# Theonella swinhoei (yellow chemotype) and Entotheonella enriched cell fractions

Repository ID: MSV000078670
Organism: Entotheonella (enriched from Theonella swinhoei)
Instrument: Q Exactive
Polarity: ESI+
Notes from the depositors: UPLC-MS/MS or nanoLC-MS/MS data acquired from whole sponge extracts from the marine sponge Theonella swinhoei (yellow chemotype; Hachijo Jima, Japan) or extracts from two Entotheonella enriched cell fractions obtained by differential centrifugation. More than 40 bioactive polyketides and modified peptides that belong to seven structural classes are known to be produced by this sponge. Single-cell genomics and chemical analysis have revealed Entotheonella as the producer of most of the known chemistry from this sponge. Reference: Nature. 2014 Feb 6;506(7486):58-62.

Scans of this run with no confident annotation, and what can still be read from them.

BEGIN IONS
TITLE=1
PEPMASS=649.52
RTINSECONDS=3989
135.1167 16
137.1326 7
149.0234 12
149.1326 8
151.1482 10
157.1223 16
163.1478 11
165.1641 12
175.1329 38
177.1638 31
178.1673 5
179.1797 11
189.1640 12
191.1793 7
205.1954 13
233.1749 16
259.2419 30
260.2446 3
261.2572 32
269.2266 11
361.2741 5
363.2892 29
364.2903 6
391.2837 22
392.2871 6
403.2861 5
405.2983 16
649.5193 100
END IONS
By mass alone: 165.1641 C12H21+, 151.1482 C11H19+, 149.1326 C11H17+, 137.1326 C10H17+.

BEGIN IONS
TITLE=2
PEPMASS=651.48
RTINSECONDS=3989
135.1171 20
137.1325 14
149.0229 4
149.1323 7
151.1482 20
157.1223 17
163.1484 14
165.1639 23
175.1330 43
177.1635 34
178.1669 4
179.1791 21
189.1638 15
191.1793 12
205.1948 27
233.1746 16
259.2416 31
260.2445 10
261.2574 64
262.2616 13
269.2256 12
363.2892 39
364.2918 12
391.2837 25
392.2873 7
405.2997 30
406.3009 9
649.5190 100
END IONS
By mass alone: 163.1484 C12H19+, 151.1482 C11H19+, 137.1325 C10H17+, 135.1171 C10H15+.

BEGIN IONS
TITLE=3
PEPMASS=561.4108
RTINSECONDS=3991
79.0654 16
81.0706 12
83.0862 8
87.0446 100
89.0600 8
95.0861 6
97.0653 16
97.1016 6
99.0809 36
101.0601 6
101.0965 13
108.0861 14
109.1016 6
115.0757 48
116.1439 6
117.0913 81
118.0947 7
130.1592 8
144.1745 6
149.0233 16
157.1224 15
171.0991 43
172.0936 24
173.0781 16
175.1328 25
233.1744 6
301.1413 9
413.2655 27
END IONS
By mass alone: 130.1592 C8H20N+, 117.0913 C6H13O2+, 116.1439 C7H18N+, 115.0757 C6H11O2+, 109.1016 C8H13+, 101.0965 C6H13O+, 101.0601 C5H9O2+, 99.0809 C6H11O+, 97.1016 C7H13+, 97.0653 C6H9O+, 95.0861 C7H11+, 89.0600 C4H9O2+, 87.0446 C4H7O2+, 83.0862 C6H11+, 81.0706 C6H9+.

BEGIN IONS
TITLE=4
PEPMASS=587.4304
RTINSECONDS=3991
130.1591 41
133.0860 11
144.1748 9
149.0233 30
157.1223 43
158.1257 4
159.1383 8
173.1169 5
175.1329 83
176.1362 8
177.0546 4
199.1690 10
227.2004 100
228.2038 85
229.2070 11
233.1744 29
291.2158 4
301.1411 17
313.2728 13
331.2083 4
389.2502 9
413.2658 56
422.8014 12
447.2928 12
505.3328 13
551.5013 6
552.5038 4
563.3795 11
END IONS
By mass alone: 159.1383 C9H19O2+, 144.1748 C9H22N+, 130.1591 C8H20N+.

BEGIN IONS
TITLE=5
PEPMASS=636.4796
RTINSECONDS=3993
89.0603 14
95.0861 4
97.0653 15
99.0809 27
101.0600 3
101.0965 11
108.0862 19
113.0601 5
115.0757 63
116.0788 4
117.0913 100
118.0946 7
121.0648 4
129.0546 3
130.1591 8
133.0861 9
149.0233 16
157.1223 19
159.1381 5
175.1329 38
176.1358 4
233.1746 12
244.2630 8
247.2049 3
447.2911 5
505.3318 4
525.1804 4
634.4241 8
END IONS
By mass alone: 130.1591 C8H20N+, 117.0913 C6H13O2+, 115.0757 C6H11O2+, 101.0965 C6H13O+, 99.0809 C6H11O+, 97.0653 C6H9O+, 89.0603 C4H9O2+.

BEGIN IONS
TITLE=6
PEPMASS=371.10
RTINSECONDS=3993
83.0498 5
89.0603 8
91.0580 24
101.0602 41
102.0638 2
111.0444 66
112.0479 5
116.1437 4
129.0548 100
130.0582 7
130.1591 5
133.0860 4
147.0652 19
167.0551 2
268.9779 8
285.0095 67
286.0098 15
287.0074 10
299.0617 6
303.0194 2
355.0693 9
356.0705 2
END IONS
By mass alone: 129.0548 C6H9O3+, 111.0444 C6H7O2+, 101.0602 C5H9O2+, 89.0603 C4H9O2+.

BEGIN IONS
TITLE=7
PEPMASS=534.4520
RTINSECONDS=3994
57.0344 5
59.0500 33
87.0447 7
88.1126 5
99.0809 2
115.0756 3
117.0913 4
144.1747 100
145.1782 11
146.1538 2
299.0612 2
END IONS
By mass alone: 144.1747 C9H22N+, 88.1126 C5H14N+, 87.0447 C4H7O2+, 59.0500 C3H7O+.

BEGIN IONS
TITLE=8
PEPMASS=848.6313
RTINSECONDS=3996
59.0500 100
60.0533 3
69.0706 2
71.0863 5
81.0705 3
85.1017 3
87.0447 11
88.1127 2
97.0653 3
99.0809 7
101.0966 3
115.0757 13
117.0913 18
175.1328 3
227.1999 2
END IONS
By mass alone: 117.0913 C6H13O2+, 115.0757 C6H11O2+, 99.0809 C6H11O+, 87.0447 C4H7O2+, 59.0500 C3H7O+.

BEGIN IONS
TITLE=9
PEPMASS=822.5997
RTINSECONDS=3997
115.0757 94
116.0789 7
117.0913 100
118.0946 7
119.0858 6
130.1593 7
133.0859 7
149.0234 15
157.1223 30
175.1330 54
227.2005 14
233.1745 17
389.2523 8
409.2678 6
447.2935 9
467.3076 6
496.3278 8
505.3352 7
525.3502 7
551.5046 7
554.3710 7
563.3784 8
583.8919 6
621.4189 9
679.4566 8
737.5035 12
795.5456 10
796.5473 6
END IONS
By mass alone: 130.1593 C8H20N+, 119.0858 C9H11+, 117.0913 C6H13O2+, 115.0757 C6H11O2+.

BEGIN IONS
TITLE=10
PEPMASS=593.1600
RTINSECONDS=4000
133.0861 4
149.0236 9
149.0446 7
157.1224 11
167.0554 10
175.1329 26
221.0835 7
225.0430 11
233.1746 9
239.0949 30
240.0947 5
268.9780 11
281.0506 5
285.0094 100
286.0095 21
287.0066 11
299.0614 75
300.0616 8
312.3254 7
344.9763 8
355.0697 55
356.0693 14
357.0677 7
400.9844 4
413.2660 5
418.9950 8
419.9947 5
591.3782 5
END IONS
Reads as siloxane background ion. Confidence 0.95.

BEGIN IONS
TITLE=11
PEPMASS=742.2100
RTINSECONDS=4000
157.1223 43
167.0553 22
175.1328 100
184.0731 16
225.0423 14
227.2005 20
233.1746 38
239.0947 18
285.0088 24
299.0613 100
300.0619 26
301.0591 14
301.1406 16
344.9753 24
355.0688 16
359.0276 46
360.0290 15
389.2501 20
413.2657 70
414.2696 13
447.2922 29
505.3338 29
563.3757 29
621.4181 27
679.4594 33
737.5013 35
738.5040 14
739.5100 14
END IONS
Reads as siloxane background ion. Confidence 0.95.

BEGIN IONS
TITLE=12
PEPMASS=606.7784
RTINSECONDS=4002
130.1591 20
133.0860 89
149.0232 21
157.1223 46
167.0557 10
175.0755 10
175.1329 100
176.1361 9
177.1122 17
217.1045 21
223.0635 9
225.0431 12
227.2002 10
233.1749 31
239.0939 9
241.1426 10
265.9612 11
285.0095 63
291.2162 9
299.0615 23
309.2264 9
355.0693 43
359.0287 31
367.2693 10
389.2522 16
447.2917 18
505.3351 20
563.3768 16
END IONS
By mass alone: 130.1591 C8H20N+.

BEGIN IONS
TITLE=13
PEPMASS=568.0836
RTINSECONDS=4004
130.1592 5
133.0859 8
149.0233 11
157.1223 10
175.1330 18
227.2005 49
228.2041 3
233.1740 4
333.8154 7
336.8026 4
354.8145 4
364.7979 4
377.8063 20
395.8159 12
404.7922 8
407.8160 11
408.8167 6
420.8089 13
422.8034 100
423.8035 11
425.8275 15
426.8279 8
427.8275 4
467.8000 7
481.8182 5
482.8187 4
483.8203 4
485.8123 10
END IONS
Reads as inorganic or metal-containing ion. Confidence 0.80.

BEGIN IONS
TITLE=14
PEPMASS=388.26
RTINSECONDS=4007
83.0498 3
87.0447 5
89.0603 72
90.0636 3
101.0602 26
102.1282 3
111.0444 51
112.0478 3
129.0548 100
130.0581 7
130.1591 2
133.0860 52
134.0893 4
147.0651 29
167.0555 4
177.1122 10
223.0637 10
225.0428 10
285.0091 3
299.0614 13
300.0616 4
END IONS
By mass alone: 129.0548 C6H9O3+, 111.0444 C6H7O2+, 101.0602 C5H9O2+, 89.0603 C4H9O2+, 87.0447 C4H7O2+.

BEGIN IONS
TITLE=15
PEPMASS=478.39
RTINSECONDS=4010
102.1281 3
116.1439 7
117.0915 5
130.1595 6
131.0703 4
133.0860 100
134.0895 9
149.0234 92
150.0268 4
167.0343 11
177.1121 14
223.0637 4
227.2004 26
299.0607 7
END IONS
By mass alone: 130.1595 C8H20N+, 117.0915 C6H13O2+, 116.1439 C7H18N+.

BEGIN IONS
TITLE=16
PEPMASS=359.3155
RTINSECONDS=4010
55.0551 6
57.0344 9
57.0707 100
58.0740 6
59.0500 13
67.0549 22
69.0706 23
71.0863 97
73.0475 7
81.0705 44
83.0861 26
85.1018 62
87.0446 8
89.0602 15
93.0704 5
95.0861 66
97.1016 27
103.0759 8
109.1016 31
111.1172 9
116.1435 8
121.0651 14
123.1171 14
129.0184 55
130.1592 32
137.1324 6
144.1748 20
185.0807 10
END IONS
By mass alone: 144.1748 C9H22N+, 130.1592 C8H20N+, 123.1171 C9H15+, 121.0651 C8H9O+, 116.1435 C7H18N+, 111.1172 C8H15+, 109.1016 C8H13+, 103.0759 C5H11O2+, 97.1016 C7H13+, 95.0861 C7H11+, 93.0704 C7H9+, 89.0602 C4H9O2+, 87.0446 C4H7O2+, 85.1018 C6H13+, 83.0861 C6H11+, 81.0705 C6H9+, 71.0863 C5H11+, 69.0706 C5H9+, 67.0549 C5H7+, 59.0500 C3H7O+, 57.0707 C4H9+.

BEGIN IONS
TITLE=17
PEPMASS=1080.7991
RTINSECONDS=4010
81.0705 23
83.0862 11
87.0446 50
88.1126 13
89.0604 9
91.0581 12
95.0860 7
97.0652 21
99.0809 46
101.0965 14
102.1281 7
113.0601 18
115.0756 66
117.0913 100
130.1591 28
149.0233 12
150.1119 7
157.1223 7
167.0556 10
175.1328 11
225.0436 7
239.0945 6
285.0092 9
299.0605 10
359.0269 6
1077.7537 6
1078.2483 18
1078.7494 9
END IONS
By mass alone: 130.1591 C8H20N+, 117.0913 C6H13O2+, 115.0756 C6H11O2+, 113.0601 C6H9O2+, 102.1281 C6H16N+, 101.0965 C6H13O+, 99.0809 C6H11O+, 97.0652 C6H9O+, 95.0860 C7H11+, 89.0604 C4H9O2+, 88.1126 C5H14N+, 87.0446 C4H7O2+, 83.0862 C6H11+, 81.0705 C6H9+.

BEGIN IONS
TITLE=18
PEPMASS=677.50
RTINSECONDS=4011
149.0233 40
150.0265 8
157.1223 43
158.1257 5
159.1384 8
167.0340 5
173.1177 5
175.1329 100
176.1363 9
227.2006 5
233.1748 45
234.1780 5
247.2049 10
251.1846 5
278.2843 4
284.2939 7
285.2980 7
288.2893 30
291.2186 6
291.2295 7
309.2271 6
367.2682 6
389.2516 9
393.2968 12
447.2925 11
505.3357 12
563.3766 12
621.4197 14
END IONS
By mass alone: 173.1177 C9H17O3+, 159.1384 C9H19O2+.

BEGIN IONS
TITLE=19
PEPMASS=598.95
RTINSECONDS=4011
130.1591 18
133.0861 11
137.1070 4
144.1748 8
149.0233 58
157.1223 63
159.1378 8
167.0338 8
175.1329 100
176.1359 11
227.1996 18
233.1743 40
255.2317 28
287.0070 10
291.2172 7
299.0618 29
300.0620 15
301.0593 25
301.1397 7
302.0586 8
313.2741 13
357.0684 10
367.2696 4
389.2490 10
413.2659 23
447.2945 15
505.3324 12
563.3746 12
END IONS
By mass alone: 144.1748 C9H22N+, 130.1591 C8H20N+.
